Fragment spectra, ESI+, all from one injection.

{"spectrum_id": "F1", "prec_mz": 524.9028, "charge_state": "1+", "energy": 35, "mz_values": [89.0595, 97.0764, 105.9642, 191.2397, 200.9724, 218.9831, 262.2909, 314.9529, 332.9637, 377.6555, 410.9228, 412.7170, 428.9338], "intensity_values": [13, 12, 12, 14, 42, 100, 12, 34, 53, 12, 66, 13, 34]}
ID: Reads as inorganic or metal-containing ion. Estimated probability 0.80. It comes off at 776 s.

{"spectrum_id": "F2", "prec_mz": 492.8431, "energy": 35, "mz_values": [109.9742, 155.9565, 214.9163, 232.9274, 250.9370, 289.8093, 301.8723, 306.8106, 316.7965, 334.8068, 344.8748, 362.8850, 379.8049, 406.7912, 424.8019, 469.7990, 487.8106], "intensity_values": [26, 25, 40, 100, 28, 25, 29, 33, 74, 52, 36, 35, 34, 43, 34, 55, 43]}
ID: Reads as inorganic or metal-containing ion. Estimated probability 0.65. It comes off at 815 s.

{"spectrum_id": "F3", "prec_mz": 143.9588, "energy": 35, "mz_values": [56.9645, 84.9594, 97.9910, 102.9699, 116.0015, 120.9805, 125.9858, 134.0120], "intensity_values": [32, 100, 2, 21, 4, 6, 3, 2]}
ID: Reads as inorganic or metal-containing ion. Estimated probability 0.80. The spectrum may be mixed. It comes off at 816 s.

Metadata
Organism: Homo sapiens
Mass spectrometer: Obitrap ID-X Tribrid
This injection: material: tibial bone; time: 219 days post-mortem; method: HILIC, positive ESI, metabolomics; decomposition stage: Skeletonised; clinical group: deceased body donor
Study: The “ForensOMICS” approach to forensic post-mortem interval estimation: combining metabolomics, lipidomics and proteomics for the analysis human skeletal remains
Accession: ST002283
